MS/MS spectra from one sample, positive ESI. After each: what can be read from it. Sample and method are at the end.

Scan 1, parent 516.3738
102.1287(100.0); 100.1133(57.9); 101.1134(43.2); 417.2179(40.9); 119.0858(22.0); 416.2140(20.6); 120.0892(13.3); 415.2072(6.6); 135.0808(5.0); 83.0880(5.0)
Fragments with one fitting formula: 135.0808 C9H11O+, 119.0858 C9H11+. RT = 0.5 min

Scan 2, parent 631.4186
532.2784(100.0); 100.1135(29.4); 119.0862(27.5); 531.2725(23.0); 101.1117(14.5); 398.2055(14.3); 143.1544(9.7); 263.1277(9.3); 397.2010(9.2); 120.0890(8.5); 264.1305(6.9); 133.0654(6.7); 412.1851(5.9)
Fragments with one fitting formula: 143.1544 C8H19N2+, 119.0862 C9H11+. RT = 2.1 min

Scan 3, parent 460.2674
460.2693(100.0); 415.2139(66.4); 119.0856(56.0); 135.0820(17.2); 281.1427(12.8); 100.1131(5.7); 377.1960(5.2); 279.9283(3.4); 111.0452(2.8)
Ion formula probably C26H38NO6+. Estimated probability 0.59. RT = 3.0 min.
Peak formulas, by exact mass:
  460.2693 C26H38NO6+ (precursor)
  415.2139 C24H31O6+ (C2H7N lost)
  377.1960 C21H29O6+ (C5H9N lost)
  281.1427 C18H19NO2+•
  119.0856 C9H11+
  100.1131 C6H14N+

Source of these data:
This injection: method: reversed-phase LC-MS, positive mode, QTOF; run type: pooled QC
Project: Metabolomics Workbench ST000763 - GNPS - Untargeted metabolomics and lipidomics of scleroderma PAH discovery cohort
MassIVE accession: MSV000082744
